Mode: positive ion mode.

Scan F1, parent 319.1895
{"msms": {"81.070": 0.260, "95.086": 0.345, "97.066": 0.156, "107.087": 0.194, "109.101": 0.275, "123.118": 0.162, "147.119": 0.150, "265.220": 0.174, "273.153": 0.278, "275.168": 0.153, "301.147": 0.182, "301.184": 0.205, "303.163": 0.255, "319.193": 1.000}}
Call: Best ion formula, uncertain: C19H27O4+. Eluted at 3.4 min.

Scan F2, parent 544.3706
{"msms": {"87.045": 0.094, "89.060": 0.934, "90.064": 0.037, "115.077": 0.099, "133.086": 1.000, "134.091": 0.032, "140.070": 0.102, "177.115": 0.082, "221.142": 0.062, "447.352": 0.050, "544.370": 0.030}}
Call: C25H54NO11+; most likely C25H50O11 as [M+NH4]+. No structure assigned. Eluted at 3.3 min.
Peak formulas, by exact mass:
  m/z 544.370 C25H54NO11+ precursor
  m/z 133.086 C6H13O3+
  m/z 115.077 C6H11O2+
  m/z 89.060 C4H9O2+
  m/z 87.045 C4H7O2+

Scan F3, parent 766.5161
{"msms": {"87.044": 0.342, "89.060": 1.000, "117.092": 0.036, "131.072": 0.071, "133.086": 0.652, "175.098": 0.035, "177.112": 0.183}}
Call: C35H76NO16+; most likely C35H72O16 as [M+NH4]+. No structure assigned. Eluted at 3.4 min.
Peak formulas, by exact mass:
  m/z 177.112 C8H17O4+
  m/z 133.086 C6H13O3+
  m/z 131.072 C6H11O3+
  m/z 89.060 C4H9O2+
  m/z 87.044 C4H7O2+

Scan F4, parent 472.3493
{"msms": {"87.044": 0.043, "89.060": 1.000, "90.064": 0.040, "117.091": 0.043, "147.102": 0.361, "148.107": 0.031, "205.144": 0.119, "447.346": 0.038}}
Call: C22H50NO9+; most likely C22H46O9 as [M+NH4]+. No structure assigned. Class: Organooxygen compounds. Eluted at 3.3 min.
Possible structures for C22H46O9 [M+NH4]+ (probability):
  CC(CO)OCC(C)OCC(C)OCC(C)OCC(C)OCC(C)OCCOCCO (in silico) 14%
  something else 86%
Peak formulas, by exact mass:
  m/z 205.144 C10H21O4+
  m/z 147.102 C7H15O3+
  m/z 117.091 C6H13O2+
  m/z 89.060 C4H9O2+
  m/z 87.044 C4H7O2+

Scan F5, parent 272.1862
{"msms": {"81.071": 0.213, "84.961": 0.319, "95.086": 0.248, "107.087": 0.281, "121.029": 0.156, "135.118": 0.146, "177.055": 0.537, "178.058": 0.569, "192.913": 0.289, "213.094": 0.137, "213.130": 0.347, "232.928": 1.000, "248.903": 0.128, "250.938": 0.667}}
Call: C14H26NO4+; most likely C14H22O4 as [M+NH4]+. No structure assigned. Much of the strong signal is not assigned to this ion. Eluted at 3.4 min.

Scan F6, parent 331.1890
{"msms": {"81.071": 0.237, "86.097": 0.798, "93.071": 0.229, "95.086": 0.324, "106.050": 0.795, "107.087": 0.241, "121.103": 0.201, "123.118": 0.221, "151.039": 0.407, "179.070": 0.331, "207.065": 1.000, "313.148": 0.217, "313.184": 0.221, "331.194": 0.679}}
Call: Fragments with one fitting formula: 121.103 C9H13+, 107.087 C8H11+, 106.050 C3H8NO3+, 95.086 C7H11+, 93.071 C7H9+, 86.097 C5H12N+, 81.071 C6H9+. Possible markers: 86.097 (leucine or isoleucine immonium). Eluted at 3.5 min.

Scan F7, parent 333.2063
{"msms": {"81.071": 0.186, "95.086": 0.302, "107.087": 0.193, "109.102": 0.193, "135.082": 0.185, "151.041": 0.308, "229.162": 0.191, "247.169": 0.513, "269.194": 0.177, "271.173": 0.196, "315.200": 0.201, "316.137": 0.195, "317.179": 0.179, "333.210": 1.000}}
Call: Fragments with one fitting formula: 109.102 C8H13+, 107.087 C8H11+, 95.086 C7H11+, 81.071 C6H9+. Eluted at 3.4 min.

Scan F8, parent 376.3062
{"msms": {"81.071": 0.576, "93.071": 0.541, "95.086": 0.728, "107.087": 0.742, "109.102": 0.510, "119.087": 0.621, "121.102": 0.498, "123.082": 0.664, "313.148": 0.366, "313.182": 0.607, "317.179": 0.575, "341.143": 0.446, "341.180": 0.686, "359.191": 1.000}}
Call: Best ion formula, uncertain: C20H42NO5+. Eluted at 3.4 min.
Peak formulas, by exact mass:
  m/z 121.102 C9H13+
  m/z 119.087 C9H11+
  m/z 109.102 C8H13+
  m/z 107.087 C8H11+
  m/z 95.086 C7H11+
  m/z 93.071 C7H9+
  m/z 81.071 C6H9+

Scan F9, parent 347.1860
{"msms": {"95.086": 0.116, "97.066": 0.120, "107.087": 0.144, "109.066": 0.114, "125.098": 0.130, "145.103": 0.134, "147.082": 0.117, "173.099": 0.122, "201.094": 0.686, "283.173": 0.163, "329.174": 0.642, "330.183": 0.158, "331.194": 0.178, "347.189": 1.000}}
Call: Neutral losses: H2O to 329.174. Fragments with one fitting formula: 109.066 C7H9O+, 107.087 C8H11+, 97.066 C6H9O+, 95.086 C7H11+. Eluted at 3.4 min.

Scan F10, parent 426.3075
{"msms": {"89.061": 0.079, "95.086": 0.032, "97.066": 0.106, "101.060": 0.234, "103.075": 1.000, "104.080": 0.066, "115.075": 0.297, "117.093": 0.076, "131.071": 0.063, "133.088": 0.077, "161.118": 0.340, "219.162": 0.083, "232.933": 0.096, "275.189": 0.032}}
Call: Fragments with one fitting formula: 97.066 C6H9O+, 89.061 C4H9O2+. Candidate ion formulas, none certain: C20H44NO8+, score 0.34. Eluted at 3.3 min.

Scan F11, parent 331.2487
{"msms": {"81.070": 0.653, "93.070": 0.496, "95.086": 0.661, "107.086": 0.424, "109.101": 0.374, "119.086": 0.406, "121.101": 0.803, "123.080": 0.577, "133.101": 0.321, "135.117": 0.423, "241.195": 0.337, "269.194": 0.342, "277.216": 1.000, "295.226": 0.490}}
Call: Neutral losses: 2 H2O to 295.226, 3 H2O to 277.216. Fragments with one fitting formula: 121.101 C9H13+, 119.086 C9H11+, 109.101 C8H13+, 107.086 C8H11+, 95.086 C7H11+, 93.070 C7H9+, 81.070 C6H9+. Eluted at 3.4 min.

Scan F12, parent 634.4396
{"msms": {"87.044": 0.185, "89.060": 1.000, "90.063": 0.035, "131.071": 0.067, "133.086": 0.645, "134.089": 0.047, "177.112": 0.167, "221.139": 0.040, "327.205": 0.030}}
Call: Best ion formula, uncertain: C29H64NO13+. Eluted at 3.3 min.
Possible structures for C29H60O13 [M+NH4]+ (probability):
  CC(CO)OCC(C)OCC(C)OCC(C)OCC(C)OCCOCCOCCOCCOCCOCCOCCO (in silico) 13%
  CCC(C)COCCOCCOCCOCCOCCOCCOCCOCCOCCOCCOCCOCCO 4%
  something else 83%
Peak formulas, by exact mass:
  m/z 177.112 C8H17O4+
  m/z 133.086 C6H13O3+
  m/z 131.071 C6H11O3+
  m/z 89.060 C4H9O2+
  m/z 87.044 C4H7O2+

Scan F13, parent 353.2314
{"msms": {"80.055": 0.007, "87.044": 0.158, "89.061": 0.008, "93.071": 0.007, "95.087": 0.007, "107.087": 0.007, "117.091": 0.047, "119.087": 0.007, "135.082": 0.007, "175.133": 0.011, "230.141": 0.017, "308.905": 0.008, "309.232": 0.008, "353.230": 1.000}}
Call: Best ion formula, uncertain: C20H33O5+. A better scan would help confirm this. Eluted at 3.4 min.
Peak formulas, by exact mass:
  m/z 353.230 C20H33O5+ precursor
  m/z 175.133 C9H19O3+ loss of C11H14O2
  m/z 119.087 C9H11+
  m/z 117.091 C6H13O2+
  m/z 107.087 C8H11+
  m/z 95.087 C7H11+
  m/z 93.071 C7H9+
  m/z 87.044 C4H7O2+

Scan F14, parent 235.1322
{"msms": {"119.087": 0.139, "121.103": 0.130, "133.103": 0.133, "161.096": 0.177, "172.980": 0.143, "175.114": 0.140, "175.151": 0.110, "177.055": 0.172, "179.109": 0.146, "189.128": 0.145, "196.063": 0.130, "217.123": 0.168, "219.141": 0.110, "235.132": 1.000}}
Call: Ion formula C14H19O3+; adduct and structure open. Eluted at 3.4 min.

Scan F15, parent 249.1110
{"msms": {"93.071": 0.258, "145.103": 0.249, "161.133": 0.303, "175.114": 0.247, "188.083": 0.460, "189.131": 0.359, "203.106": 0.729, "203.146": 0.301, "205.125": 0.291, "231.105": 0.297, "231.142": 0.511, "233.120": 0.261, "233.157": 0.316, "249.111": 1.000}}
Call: Ion formula C12H18NaO4+; adduct and structure open. This ion alone may not settle the call. Eluted at 3.4 min.

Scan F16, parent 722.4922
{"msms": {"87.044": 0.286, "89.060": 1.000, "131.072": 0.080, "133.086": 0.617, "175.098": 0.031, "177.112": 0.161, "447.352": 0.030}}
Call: Fragments with one fitting formula: 89.060 C4H9O2+, 87.044 C4H7O2+. Possible markers: 89.060 (polyethylene glycol unit). Eluted at 3.4 min.

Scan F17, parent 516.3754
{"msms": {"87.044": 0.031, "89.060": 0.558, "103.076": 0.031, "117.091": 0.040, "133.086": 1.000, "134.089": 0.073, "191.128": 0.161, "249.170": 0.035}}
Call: Best ion formula, uncertain: C24H54NO10+. Class: Organooxygen compounds. Eluted at 3.4 min.
Possible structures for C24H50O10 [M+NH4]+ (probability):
  CC(CO)OCC(C)OCC(C)OCC(C)OCC(C)OCC(C)OCCOCCOCCO (in silico) 15%
  something else 85%
Peak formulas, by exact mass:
  m/z 191.128 C9H19O4+
  m/z 133.086 C6H13O3+
  m/z 89.060 C4H9O2+

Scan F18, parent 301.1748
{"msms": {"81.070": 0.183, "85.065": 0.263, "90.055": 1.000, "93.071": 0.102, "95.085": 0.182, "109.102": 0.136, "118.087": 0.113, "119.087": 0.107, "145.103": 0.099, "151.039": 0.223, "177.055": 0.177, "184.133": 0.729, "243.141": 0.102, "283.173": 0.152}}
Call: Best ion formula, uncertain: C14H25N2O5+. The call may need more than this one scan. Eluted at 3.4 min.
Peak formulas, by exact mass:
  m/z 184.133 C10H18NO2+ loss of C4H7NO3
  m/z 151.039 C8H7O3+ loss of C6H18N2O2
  m/z 119.087 C9H11+ loss of C5H14N2O5
  m/z 118.087 C5H12NO2+ loss of C9H13NO3
  m/z 109.102 C8H13+ loss of C6H12N2O5
  m/z 95.085 C7H11+
  m/z 93.071 C7H9+
  m/z 90.055 C3H8NO2+
  m/z 85.065 C5H9O+
  m/z 81.070 C6H9+

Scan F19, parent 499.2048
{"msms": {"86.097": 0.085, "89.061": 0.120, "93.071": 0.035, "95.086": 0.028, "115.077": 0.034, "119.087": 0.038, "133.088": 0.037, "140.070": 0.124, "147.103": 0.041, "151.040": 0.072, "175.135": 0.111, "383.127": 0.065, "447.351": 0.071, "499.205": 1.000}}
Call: Fragments with one fitting formula: 115.077 C6H11O2+, 95.086 C7H11+, 93.071 C7H9+, 89.061 C4H9O2+, 86.097 C5H12N+. Possible markers: 89.061 (polyethylene glycol unit), 86.097 (leucine or isoleucine immonium). Eluted at 3.3 min.

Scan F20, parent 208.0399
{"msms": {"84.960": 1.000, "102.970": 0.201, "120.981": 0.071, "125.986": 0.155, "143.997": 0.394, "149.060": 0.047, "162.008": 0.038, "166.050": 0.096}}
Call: Reads as calcium adduct ion (CaC7H10N3O2+). Eluted at 3.5 min.

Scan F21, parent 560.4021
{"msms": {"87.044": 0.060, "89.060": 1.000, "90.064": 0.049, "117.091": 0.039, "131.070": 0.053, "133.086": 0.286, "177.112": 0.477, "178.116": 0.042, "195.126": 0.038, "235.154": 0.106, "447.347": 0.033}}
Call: C26H58NO11+; most likely C26H54O11 as [M+NH4]+. No structure assigned. Class: Organooxygen compounds. Eluted at 3.4 min.
Possible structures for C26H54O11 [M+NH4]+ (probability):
  CC(CO)OCC(C)OCC(C)OCC(C)OCC(C)OCC(C)OCCOCCOCCOCCO (in silico) 12%
  CC(O)COC(C)COC(C)COC(C)COC(C)COC(C)COCCOCCOCCOCCO (in silico) 4%
  something else 84%
Peak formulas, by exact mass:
  m/z 235.154 C11H23O5+
  m/z 177.112 C8H17O4+
  m/z 133.086 C6H13O3+
  m/z 131.070 C6H11O3+
  m/z 89.060 C4H9O2+
  m/z 87.044 C4H7O2+

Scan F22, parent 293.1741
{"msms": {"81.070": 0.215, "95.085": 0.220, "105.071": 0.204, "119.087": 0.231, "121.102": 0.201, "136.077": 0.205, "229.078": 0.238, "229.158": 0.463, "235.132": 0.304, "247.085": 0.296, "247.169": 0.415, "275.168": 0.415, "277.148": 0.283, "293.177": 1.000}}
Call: C17H25O4+; most likely C17H24O4 as [M+H]+. No structure assigned. Eluted at 3.4 min.
Peak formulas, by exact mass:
  m/z 293.177 C17H25O4+ precursor
  m/z 247.169 C16H23O2+ loss of CH2O2
  m/z 235.132 C14H19O3+ loss of C3H6O
  m/z 229.158 C16H21O+ loss of CH2O2 + H2O
  m/z 121.102 C9H13+ loss of C8H12O4
  m/z 119.087 C9H11+ loss of C8H14O4
  m/z 105.071 C8H9+ loss of C9H16O4
  m/z 95.085 C7H11+ loss of C10H14O4
  m/z 81.070 C6H9+

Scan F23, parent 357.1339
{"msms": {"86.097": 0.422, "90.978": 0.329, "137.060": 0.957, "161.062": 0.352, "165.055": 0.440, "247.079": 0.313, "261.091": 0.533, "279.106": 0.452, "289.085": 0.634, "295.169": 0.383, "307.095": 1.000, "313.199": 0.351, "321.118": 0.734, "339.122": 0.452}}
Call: Neutral losses: H2O to 339.122. Fragments with one fitting formula: 86.097 C5H12N+. Possible markers: 86.097 (leucine or isoleucine immonium). Eluted at 3.4 min.

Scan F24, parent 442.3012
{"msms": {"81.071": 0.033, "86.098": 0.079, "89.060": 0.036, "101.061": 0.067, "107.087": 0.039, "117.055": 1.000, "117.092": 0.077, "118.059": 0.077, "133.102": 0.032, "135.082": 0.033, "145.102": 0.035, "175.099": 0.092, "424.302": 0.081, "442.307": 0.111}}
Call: Fragments with one fitting formula: 117.092 C6H13O2+, 117.055 C5H9O3+, 101.061 C5H9O2+, 86.098 C5H12N+. Candidate ion formulas, none certain: C20H44NO9+, score 0.49. Eluted at 3.4 min.

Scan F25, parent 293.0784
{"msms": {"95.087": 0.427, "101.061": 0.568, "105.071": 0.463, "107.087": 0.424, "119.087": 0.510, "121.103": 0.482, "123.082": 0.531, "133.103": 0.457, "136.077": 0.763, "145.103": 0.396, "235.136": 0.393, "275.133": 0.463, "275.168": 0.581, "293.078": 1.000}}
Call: Best ion formula, uncertain: C16H14NaO4+. A better scan would help confirm this. Eluted at 3.4 min.

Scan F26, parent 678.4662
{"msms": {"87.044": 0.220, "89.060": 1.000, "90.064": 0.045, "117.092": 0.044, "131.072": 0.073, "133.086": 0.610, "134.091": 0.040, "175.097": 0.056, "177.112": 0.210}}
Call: C31H68NO14+; most likely C31H64O14 as [M+NH4]+. No structure assigned. Class: Organooxygen compounds. A better scan would help confirm this. Eluted at 3.4 min.
Peak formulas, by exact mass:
  m/z 177.112 C8H17O4+
  m/z 175.097 C8H15O4+
  m/z 133.086 C6H13O3+
  m/z 89.060 C4H9O2+
  m/z 87.044 C4H7O2+

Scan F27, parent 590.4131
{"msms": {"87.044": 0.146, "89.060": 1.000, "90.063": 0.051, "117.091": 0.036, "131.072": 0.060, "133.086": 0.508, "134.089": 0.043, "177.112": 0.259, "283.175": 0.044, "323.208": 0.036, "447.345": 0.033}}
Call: C27H60NO12+; most likely C27H56O12 as [M+NH4]+. No structure assigned. Class: Organooxygen compounds. Eluted at 3.3 min.
Possible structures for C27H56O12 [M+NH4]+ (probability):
  CC(CO)OCC(C)OCC(C)OCC(C)OCC(C)OCCOCCOCCOCCOCCOCCO (in silico) 13%
  CCC(C)COCCOCCOCCOCCOCCOCCOCCOCCOCCOCCOCCO 7%
  CCCCCOCCOCCOCCOCCOCCOCCOCCOCCOCCOCCOCCO 3%
  something else 77%
Peak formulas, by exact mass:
  m/z 283.175 C12H27O7+
  m/z 177.112 C8H17O4+
  m/z 133.086 C6H13O3+
  m/z 89.060 C4H9O2+
  m/z 87.044 C4H7O2+

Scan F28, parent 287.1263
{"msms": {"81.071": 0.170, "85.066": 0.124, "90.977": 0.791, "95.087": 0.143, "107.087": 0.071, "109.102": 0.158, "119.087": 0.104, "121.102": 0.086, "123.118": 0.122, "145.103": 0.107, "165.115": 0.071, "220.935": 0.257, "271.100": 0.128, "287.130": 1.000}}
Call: Fragments with one fitting formula: 121.102 C9H13+, 119.087 C9H11+, 109.102 C8H13+, 107.087 C8H11+, 95.087 C7H11+, 85.066 C5H9O+, 81.071 C6H9+. Eluted at 3.4 min.

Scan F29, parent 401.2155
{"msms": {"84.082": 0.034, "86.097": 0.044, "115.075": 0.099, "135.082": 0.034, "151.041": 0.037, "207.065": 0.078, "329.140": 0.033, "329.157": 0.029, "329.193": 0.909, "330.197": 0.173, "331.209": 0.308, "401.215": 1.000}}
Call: Best ion formula, uncertain: C18H34NaO8+. Eluted at 3.3 min.
Peak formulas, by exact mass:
  m/z 401.215 C18H34NaO8+ precursor
  m/z 207.065 C11H11O4+ loss of C7H23NaO4
  m/z 115.075 C6H11O2+

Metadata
Organism or sample type: Zea mays
Instrument: Q-Exactive
Preparation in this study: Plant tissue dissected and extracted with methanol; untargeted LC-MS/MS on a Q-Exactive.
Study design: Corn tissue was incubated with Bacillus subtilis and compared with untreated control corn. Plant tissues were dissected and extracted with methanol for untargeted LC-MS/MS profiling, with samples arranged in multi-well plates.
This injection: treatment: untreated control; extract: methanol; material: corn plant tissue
Data set: Corn-Bacillus Interaction V
Repository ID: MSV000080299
